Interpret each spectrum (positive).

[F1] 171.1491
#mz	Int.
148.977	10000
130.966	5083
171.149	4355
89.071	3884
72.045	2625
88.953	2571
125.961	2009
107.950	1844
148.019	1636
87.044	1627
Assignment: Ion formula probably C9H19N2O+. Some main peaks are unassigned, so the spectrum may be mixed. Elutes at 134 s.

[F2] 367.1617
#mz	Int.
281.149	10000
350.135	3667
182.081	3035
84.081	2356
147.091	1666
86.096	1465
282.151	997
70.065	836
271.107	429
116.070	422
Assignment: Ranked ion formulas (unconfirmed): C19H24N2NaO4+ (83% of fragment height); C16H23N4O6+ (85% of fragment height). Top candidate: [M+Na]+ of C19H24N2O4. Under C19H24N2NaO4+: peaks explained: 350.135 C19H21NNaO4+, 281.149 C14H21N2O4+, 271.107 C15H15N2O3+, 182.081 C9H12NO3+, 147.091 C9H11N2+, 116.070 C5H10NO2+, 86.096 C5H12N+, 84.081 C5H10N+, 70.065 C4H8N+. Precursor loses NH3 to 350.135. Elutes at 136 s.

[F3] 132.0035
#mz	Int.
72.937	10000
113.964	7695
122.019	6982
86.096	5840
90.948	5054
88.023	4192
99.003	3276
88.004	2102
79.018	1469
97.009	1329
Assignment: Unknown. Elutes at 125 s.

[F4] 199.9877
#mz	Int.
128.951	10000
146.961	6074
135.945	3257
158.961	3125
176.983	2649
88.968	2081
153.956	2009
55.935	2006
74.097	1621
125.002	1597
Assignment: Reads as inorganic or metal-containing ion. (p = 0.80). Elutes at 120 s.

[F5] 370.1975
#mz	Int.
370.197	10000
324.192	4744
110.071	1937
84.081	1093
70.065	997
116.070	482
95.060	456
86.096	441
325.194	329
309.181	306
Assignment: C17H28N3O6+; most likely C17H27N3O6 as [M+H]+. No structure assigned. (p = 0.86). Elutes at 125 s.
Candidates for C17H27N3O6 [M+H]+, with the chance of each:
O=C(O)CCCCCCCCC(O)C(=O)NC(Cc1cnc[nH]1)C(=O)O (in silico), p=9%
O=C(O)CCCCCCCC(O)CC(=O)NC(Cc1cnc[nH]1)C(=O)O (in silico), p=5%
not listed, p=86%
Fragment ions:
70.065: C4H8N+
84.081: C5H10N+
86.096: C5H12N+
95.060: C5H7N2+
110.071: C5H8N3+
116.070: C5H10NO2+
309.181: C16H25N2O4+ (loss of CH3NO2)
324.192: C16H26N3O4+ (loss of CH2O2)
370.197: C17H28N3O6+ precursor

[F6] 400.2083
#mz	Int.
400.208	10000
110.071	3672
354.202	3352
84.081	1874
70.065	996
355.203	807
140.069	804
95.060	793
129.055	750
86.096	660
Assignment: Ranked ion formulas (unconfirmed): C18H30N3O7+ (73% of fragment height). Precursor loses CH2O2 to 354.202. Low-mass fragments fit 129.055 C6H9O3+, 110.071 C5H8N3+, 95.060 C5H7N2+, 86.096 C5H12N+, 84.081 C5H10N+, 70.065 C4H8N+. Often a marker: 110.071 (histidine immonium), 86.096 (leucine or isoleucine immonium), 84.081 (lysine or pipecolate immonium); isomers are possible. Elutes at 121 s.

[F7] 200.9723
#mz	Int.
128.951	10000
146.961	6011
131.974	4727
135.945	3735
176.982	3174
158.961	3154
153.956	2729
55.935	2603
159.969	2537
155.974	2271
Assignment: Probably not a sample metabolite as such: iron adduct ion, FeC5H7NO4+. (p = 0.97). Elutes at 122 s.

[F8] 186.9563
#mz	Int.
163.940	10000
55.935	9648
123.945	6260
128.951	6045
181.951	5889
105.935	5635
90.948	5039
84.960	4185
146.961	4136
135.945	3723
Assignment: Reads as inorganic or metal-containing ion. (p = 0.80). Elutes at 131 s.

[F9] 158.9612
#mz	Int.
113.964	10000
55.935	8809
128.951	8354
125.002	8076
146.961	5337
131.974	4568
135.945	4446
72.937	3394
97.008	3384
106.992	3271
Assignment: Reads as inorganic or metal-containing ion. (p = 0.80). Elutes at 108 s.

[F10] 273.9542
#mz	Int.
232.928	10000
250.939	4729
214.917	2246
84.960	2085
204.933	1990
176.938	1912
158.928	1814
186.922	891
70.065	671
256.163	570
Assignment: Reads as inorganic or metal-containing ion. (p = 0.80). Elutes at 113 s.

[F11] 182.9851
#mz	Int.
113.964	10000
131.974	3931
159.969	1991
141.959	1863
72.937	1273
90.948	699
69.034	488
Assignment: Reads as inorganic or metal-containing ion. (p = 0.80). Elutes at 115 s.

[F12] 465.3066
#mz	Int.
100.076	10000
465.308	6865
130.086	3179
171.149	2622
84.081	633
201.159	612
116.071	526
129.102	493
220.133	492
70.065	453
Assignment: C24H41N4O5+; most likely C24H40N4O5 as [M+H]+. No structure assigned. This scan alone may not settle the call. (p = 0.71). Elutes at 126 s.
Fragment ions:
70.065: C4H8N+
84.081: C5H10N+
100.076: C5H10NO+
116.071: C5H10NO2+
129.102: C6H13N2O+
130.086: C6H12NO2+
171.149: C9H19N2O+
201.159: C10H21N2O2+
220.133: C13H18NO2+
465.308: C24H41N4O5+ precursor

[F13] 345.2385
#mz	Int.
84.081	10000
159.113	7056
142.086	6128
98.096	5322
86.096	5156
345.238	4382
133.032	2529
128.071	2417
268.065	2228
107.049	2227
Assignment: Ranked ion formulas (unconfirmed): C17H33N2O5+ (78% of fragment height). Low-mass fragments fit 159.113 C7H15N2O2+, 142.086 C7H12NO2+, 128.071 C6H10NO2+, 107.049 C7H7O+, 98.096 C6H12N+, 86.096 C5H12N+, 84.081 C5H10N+. Often a marker: 86.096 (leucine or isoleucine immonium), 84.081 (lysine or pipecolate immonium); isomers are possible. Elutes at 128 s.

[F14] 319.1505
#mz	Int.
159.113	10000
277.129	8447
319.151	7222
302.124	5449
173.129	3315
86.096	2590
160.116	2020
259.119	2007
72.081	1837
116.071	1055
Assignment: Ion formula probably C14H19N6O3+. This scan alone may not settle the call. (p = 0.71). Elutes at 123 s.
Fragment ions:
72.081: C4H10N+
86.096: C5H12N+
116.071: C5H10NO2+
159.113: C7H15N2O2+
259.119: C13H15N4O2+ (loss of CH4N2O)
277.129: C13H17N4O3+ (loss of CH2N2)
302.124: C14H16N5O3+ (loss of NH3)
319.151: C14H19N6O3+ precursor

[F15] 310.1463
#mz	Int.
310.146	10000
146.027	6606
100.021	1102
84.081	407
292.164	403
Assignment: Ranked ion formulas (unconfirmed): C16H24NO3S+ (60% of fragment height). Top candidate: [M+H]+ of C16H23NO3S. Under C16H24NO3S+: peaks explained: 146.027 C5H8NO2S+, 100.021 C4H6NS+, 84.081 C5H10N+. Elutes at 117 s.

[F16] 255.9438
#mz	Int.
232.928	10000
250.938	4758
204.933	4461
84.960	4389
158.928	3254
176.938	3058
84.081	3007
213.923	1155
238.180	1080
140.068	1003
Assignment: Reads as inorganic or metal-containing ion. (p = 0.80). Elutes at 123 s.

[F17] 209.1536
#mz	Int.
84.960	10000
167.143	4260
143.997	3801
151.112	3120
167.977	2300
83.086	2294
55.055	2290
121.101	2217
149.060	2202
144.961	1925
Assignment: Ion formula probably C13H21O2+. Some main peaks are unassigned, so the spectrum may be mixed. Elutes at 128 s.

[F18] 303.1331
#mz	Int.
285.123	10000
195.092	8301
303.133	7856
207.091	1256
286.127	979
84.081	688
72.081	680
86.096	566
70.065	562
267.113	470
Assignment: Tentatively Aspergillspin B, OCC(O)C(O)CC(O)c1nccc2c1[nH]c1ccccc12 (C16H18N2O4, [M+H]+). (p = 0.67). Elutes at 132 s.
Candidates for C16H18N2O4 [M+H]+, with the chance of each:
Aspergillspin B, OCC(O)C(O)CC(O)c1nccc2c1[nH]c1ccccc12, p=67%
not listed, p=33%
Fragment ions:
70.065: C4H8N+
72.081: C4H10N+
84.081: C5H10N+
86.096: C5H12N+
195.092: C13H11N2+
207.091: C14H11N2+ (loss of C2H8O4)
267.113: C16H15N2O2+ (loss of 2 H2O)
285.123: C16H17N2O3+ (loss of H2O)
303.133: C16H19N2O4+ precursor

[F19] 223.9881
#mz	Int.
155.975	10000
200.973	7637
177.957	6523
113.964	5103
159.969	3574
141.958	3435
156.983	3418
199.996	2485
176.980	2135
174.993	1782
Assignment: Reads as inorganic or metal-containing ion. (p = 0.80). Elutes at 113 s.

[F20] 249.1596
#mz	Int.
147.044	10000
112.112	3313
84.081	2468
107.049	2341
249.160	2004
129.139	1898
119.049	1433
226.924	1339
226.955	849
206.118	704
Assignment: Ion formula probably C14H21N2O2+. (p = 0.74). Elutes at 131 s.
Candidates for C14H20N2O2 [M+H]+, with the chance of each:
Coumaroylcadaverine, NCCCCCNC(=O)C=Cc1ccc(O)cc1, p=29%
Piridocaine, Nc1ccccc1C(=O)OCCC1CCCCN1, p=5%
CNCCCCNC(=O)C=Cc1ccc(O)cc1 (in silico), p=4%
not listed, p=62%
Fragment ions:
84.081: C5H10N+
107.049: C7H7O+
112.112: C7H14N+
119.049: C8H7O+
129.139: C7H17N2+
147.044: C9H7O2+
206.118: C12H16NO2+ (loss of C2H5N)
249.160: C14H21N2O2+ precursor

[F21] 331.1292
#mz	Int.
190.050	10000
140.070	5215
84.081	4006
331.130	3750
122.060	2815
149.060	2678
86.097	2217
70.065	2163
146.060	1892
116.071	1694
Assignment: Ranked ion formulas (unconfirmed): C17H19N2O5+ (81% of fragment height). Low-mass fragments fit 140.070 C7H10NO2+, 122.060 C7H8NO+, 116.071 C5H10NO2+, 86.097 C5H12N+, 84.081 C5H10N+, 70.065 C4H8N+. Often a marker: 86.097 (leucine or isoleucine immonium), 84.081 (lysine or pipecolate immonium), 70.065 (proline immonium); isomers are possible. Elutes at 134 s.

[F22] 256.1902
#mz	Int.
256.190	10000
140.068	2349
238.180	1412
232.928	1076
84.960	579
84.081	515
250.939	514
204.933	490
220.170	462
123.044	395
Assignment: Composition C14H26NO3+; not identified further. This scan alone may not settle the call. Elutes at 126 s.

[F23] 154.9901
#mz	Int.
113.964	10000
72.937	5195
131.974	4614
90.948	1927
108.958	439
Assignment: Reads as inorganic or metal-containing ion. (p = 0.80). Elutes at 114 s.

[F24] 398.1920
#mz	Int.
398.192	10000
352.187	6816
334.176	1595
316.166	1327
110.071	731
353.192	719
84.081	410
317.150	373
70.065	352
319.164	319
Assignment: Ion formula probably C18H28N3O7+. (p = 0.64). Elutes at 133 s.
Fragment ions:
70.065: C4H8N+
84.081: C5H10N+
110.071: C5H8N3+
316.166: C17H22N3O3+ (loss of CH6O4)
317.150: C17H21N2O4+ (loss of CH7NO3)
334.176: C17H24N3O4+ (loss of CH2O2 + H2O)
352.187: C17H26N3O5+ (loss of CH2O2)
398.192: C18H28N3O7+ precursor

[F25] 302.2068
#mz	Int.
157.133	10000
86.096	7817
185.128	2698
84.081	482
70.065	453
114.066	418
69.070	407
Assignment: Tentatively Ala-Ile-Val, CCC(C)C(NC(=O)C(C)N)C(=O)NC(C(=O)O)C(C)C or a related isomer (C14H27N3O4, [M+H]+). (p = 0.57). Elutes at 111 s.
Candidates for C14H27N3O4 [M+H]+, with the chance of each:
Ala-Ile-Val, CCC(C)C(NC(=O)C(C)N)C(=O)NC(C(=O)O)C(C)C, p=57%
Ala-Leu-Val, CC(C)CC(NC(=O)C(C)N)C(=O)NC(C(=O)O)C(C)C, p=6%
not listed, p=37%
Fragment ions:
69.070: C5H9+
70.065: C4H8N+
84.081: C5H10N+
86.096: C5H12N+
114.066: C4H8N3O+
157.133: C8H17N2O+
185.128: C9H17N2O2+

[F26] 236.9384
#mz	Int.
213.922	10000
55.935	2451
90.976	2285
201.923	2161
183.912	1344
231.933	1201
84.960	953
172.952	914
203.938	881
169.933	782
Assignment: Reads as inorganic or metal-containing ion. (p = 0.80). Elutes at 105 s.

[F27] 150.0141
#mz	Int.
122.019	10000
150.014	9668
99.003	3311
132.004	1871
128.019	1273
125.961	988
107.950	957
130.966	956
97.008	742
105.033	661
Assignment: Precursor loses H2O to 132.004, CO to 122.019. Elutes at 109 s.

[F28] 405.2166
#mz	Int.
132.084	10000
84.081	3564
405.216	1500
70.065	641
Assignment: Ranked ion formulas (unconfirmed): C17H33N4O5S+ (90% of fragment height). Low-mass fragments fit 84.081 C5H10N+, 70.065 C4H8N+. Often a marker: 84.081 (lysine or pipecolate immonium); isomers are possible. Elutes at 129 s.

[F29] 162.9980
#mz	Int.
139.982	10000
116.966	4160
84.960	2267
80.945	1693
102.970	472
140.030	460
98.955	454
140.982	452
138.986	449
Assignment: Reads as inorganic or metal-containing ion. (p = 0.80). Elutes at 106 s.

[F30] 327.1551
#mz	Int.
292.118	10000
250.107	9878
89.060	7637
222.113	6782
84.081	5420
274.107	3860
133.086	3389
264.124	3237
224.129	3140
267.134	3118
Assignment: Ion formula probably C15H23N2O6+. Another ion of the same compound would help confirm this. (p = 0.61). Elutes at 135 s.
Fragment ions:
84.081: C5H10N+
89.060: C4H9O2+
133.086: C6H13O3+
222.113: C12H16NO3+
224.129: C12H18NO3+
250.107: C13H16NO4+ (loss of C2H7NO2)
264.124: C14H18NO4+ (loss of CH5NO2)
267.134: C13H19N2O4+ (loss of C2H4O2)
274.107: C15H16NO4+ (loss of 2 H2O + NH3)
292.118: C15H18NO5+ (loss of H2O + NH3)

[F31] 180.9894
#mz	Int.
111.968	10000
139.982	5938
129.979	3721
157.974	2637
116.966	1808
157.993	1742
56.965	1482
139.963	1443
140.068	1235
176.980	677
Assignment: Reads as inorganic or metal-containing ion. (p = 0.80). Elutes at 105 s.

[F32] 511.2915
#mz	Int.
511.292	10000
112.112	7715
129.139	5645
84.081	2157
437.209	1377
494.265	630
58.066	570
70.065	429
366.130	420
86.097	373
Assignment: Ranked ion formulas (unconfirmed): C28H39N4O5+ (79% of fragment height). Low-mass fragments fit 129.139 C7H17N2+, 112.112 C7H14N+, 84.081 C5H10N+, 70.065 C4H8N+, 58.066 C3H8N+. Often a marker: 84.081 (lysine or pipecolate immonium); isomers are possible. Elutes at 118 s.

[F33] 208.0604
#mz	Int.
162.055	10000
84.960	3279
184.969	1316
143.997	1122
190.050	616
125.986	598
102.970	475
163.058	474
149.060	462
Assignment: Probably not a sample metabolite as such: calcium adduct ion, CaC4H14N3O4+. (p = 0.60). Elutes at 106 s.

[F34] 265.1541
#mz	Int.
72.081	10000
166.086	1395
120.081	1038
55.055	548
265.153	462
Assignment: [M+H]+ of C14H20N2O3; probably Valylphenylalanine, CC(C)C(N)C(=O)NC(Cc1ccccc1)C(=O)O or a near isomer. Class: Carboxylic acids and derivatives. (p = 0.77). Elutes at 108 s.
Candidates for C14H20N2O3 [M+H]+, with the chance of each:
Valylphenylalanine, CC(C)C(N)C(=O)NC(Cc1ccccc1)C(=O)O, p=77%
not listed, p=23%
Fragment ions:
55.055: C4H7+
72.081: C4H10N+
120.081: C8H10N+
166.086: C9H12NO2+ (loss of C5H9NO)
265.153: C14H21N2O3+ precursor

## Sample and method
Organism or sample type: Mus musculus
MS platform: Q Exactive
Study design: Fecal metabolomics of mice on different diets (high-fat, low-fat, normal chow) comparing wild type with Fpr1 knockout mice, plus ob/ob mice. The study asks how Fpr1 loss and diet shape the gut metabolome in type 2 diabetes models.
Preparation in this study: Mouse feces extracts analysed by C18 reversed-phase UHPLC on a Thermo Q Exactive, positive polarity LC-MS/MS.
Genotype: Fpr1 knockout
Material: feces
Medium: normal chow diet
Data set: SEED - Fpr1
Tags: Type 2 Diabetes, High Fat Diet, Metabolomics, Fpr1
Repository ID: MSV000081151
